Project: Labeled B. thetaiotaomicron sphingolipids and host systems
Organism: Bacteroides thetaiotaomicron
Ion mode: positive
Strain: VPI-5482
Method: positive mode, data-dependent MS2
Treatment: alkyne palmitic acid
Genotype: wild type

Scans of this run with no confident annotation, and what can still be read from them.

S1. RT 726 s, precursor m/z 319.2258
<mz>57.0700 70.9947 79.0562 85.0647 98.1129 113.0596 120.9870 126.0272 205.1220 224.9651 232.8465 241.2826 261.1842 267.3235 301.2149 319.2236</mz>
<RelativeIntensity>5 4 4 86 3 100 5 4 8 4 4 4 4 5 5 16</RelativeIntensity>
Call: Ion C20H31O3+, likely [M+H]+ of C20H30O3; structure open. (p = 0.72).
Chance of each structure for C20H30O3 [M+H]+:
0.21 1-(3,5-ditert-butyl-4-hydroxyphenyl)hexane-1,5-dione, CC(=O)CCCC(=O)c1cc(C(C)(C)C)c(O)c(C(C)(C)C)c1
0.79 other
Peak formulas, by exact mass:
57.0700 C4H9+
85.0647 C5H9O+
113.0596 C6H9O2+
205.1220 C13H17O2+
261.1842 C17H25O2+
301.2149 C20H29O2+
319.2236 C20H31O3+ (precursor)

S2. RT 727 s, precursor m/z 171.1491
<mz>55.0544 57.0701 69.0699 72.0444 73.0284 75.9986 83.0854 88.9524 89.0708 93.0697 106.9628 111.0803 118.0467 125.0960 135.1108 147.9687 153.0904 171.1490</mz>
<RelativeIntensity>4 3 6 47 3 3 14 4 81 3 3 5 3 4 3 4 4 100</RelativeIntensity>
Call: Ion C9H19N2O+, likely [M+H]+ of C9H18N2O; structure open. (p = 0.90).
Chance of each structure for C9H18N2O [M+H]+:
0.24 3-Cyclohexyl-1,1-dimethylurea, CN(C)C(=O)NC1CCCCC1
0.76 other
Peak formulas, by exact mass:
55.0544 C4H7+
69.0699 C5H9+
72.0444 C3H6NO+
83.0854 C6H11+
89.0708 C3H9N2O+
93.0697 C7H9+
111.0803 C7H11O+
125.0960 C8H13O+
171.1490 C9H19N2O+ (precursor)

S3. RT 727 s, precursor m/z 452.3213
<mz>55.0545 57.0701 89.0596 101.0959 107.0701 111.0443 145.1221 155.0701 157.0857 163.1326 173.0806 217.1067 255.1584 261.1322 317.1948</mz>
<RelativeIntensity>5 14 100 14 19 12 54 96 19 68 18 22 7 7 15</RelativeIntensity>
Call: Likely Bis[2-(2-butoxyethoxy)ethyl] hexandioate, CCCCOCCOCCOC(=O)CCCCC(=O)OCCOCCOCCCC (C22H42O8, [M+NH4]+). (p = 0.71).
Chance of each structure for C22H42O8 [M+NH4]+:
0.71 Bis[2-(2-butoxyethoxy)ethyl] hexandioate, CCCCOCCOCCOC(=O)CCCCC(=O)OCCOCCOCCCC
0.03 bis[2-(2-butoxyethoxy)ethyl] 2-propylpropanedioate, CCCCOCCOCCOC(=O)C(CCC)C(=O)OCCOCCOCCCC
0.26 other
Peak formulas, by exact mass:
55.0545 C4H7+
57.0701 C4H9+
89.0596 C4H9O2+
101.0959 C6H13O+
107.0701 C4H11O3+
111.0443 C6H7O2+
145.1221 C8H17O2+
155.0701 C8H11O3+
157.0857 C8H13O3+
163.1326 C8H19O3+
173.0806 C8H13O4+
217.1067 C10H17O5+

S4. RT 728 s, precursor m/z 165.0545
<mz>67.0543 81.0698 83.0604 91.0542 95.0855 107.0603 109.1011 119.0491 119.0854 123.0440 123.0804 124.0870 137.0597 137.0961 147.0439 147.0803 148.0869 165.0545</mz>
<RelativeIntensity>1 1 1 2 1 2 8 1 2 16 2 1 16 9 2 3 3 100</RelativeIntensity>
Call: Ion formula probably C9H9O3+. (p = 0.84).
Peak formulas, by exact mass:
67.0543 C5H7+
81.0698 C6H9+
91.0542 C7H7+
119.0491 C8H7O+
123.0440 C7H7O2+
137.0597 C8H9O2+
147.0439 C9H7O2+
165.0545 C9H9O3+ (precursor)

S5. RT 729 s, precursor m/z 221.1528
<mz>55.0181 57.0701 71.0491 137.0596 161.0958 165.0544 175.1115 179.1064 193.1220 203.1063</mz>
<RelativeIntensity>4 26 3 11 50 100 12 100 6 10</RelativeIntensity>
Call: Ion C14H21O2+, likely [M+H]+ of C14H20O2; structure open. (p = 0.73).
Peak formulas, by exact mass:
55.0181 C3H3O+
57.0701 C4H9+
137.0596 C8H9O2+
161.0958 C11H13O+
175.1115 C12H15O+
179.1064 C11H15O2+
193.1220 C12H17O2+

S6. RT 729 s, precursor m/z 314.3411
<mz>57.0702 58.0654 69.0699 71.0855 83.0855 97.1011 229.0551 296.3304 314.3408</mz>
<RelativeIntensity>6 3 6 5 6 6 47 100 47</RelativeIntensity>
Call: A weak lead: SPB 20:0;O, C20H43NO, [M+H]+. (p = 0.63).
Peak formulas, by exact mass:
57.0702 C4H9+
69.0699 C5H9+
71.0855 C5H11+
83.0855 C6H11+
97.1011 C7H13+
296.3304 C20H42N+
314.3408 C20H44NO+ (precursor)

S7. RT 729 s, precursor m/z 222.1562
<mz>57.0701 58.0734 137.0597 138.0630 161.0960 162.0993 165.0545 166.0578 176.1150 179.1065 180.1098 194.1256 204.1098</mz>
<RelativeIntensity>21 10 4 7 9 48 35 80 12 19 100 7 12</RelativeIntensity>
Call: The ion is C14H21O2+. What was isolated is the M+1 isotope of that ion.

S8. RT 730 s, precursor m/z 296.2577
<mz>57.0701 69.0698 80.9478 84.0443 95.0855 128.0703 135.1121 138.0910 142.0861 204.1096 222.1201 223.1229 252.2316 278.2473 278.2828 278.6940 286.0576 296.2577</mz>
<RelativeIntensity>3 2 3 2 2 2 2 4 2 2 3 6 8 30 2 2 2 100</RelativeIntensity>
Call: Ion formula probably C18H34NO2+. (p = 0.70).
Peak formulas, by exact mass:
57.0701 C4H9+
69.0698 C5H9+
84.0443 C4H6NO+
95.0855 C7H11+
128.0703 C6H10NO2+
138.0910 C8H12NO+
142.0861 C7H12NO2+
252.2316 C16H30NO+
278.2473 C18H32NO+
296.2577 C18H34NO2+ (precursor)

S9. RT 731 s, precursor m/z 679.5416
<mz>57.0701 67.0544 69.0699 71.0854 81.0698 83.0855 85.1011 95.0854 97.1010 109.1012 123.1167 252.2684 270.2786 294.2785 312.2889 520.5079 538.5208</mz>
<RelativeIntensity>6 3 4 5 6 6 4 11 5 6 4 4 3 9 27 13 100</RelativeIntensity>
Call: By mass alone: 109.1012 C8H13+, 95.0854 C7H11+, 83.0855 C6H11+, 81.0698 C6H9+, 57.0701 C4H9+. Candidate ion formulas, none certain: C43H71N2O4+ (score 0.16, explains 100%).

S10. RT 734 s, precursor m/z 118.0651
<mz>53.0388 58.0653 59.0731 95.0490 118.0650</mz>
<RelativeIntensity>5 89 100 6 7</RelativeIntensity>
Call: The ion is C8H8N+.

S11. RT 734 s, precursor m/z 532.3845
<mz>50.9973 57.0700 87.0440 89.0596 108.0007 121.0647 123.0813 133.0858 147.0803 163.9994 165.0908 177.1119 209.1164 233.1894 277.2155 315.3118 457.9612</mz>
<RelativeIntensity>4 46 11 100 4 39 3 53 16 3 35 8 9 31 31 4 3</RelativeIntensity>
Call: Likely CC(C)(C)CC(C)(C)c1ccc(OCCOCCOCCOCCOCCOCCOCCO)cc1 (C28H50O8, [M+NH4]+). Class: Benzene and substituted derivatives. (p = 0.78).
Chance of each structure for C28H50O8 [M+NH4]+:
0.78 CC(C)(C)CC(C)(C)c1ccc(OCCOCCOCCOCCOCCOCCOCCO)cc1
0.22 other
Peak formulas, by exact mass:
57.0700 C4H9+
87.0440 C4H7O2+
121.0647 C8H9O+
147.0803 C10H11O+
165.0908 C10H13O2+
209.1164 C12H17O3+
233.1894 C16H25O+
277.2155 C18H29O2+

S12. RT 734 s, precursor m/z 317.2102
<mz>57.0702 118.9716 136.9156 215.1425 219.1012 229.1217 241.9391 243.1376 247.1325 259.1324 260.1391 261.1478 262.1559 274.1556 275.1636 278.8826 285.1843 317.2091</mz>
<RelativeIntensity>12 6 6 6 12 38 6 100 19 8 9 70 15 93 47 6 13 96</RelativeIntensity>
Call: Mass differences fit CH4O to 285.1843, C3H6 to 275.1636, C4H8 to 261.1478. By mass alone: 57.0702 C4H9+. Candidate ion formulas, none certain: C20H29O3+ (score 0.45, explains 77%).

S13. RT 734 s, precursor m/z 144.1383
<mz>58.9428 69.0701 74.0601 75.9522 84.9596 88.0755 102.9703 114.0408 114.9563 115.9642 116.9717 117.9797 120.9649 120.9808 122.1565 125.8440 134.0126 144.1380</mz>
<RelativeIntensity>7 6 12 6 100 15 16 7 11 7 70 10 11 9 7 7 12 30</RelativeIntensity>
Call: Ion C8H18NO+, likely [M+H]+ of C8H17NO; structure open. Much of the strong signal is not assigned to this ion.

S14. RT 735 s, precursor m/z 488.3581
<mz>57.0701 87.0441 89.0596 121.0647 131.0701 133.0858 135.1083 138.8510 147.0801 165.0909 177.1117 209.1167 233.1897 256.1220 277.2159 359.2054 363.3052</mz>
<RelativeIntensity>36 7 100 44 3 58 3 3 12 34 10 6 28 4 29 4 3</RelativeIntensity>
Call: Likely CC(C)(C)CC(C)(C)c1ccc(OCCOCCOCCOCCOCCOCCO)cc1 (C26H46O7, [M+NH4]+). (p = 0.77).
Chance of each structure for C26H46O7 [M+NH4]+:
0.77 CC(C)(C)CC(C)(C)c1ccc(OCCOCCOCCOCCOCCOCCO)cc1
0.23 other
Peak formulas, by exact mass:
57.0701 C4H9+
87.0441 C4H7O2+
121.0647 C8H9O+
147.0801 C10H11O+
165.0909 C10H13O2+
209.1167 C12H17O3+
233.1897 C16H25O+

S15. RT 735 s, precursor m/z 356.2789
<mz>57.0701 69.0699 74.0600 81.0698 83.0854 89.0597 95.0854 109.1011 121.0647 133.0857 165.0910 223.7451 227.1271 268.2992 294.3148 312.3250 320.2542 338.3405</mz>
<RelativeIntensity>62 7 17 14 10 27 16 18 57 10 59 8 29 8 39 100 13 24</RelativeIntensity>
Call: Ion formula probably C20H38NO4+. (p = 0.90).
Peak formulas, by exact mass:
57.0701 C4H9+
69.0699 C5H9+
81.0698 C6H9+
83.0854 C6H11+
95.0854 C7H11+
109.1011 C8H13+
121.0647 C8H9O+
165.0910 C10H13O2+
227.1271 C12H19O4+
268.2992 C18H38N+
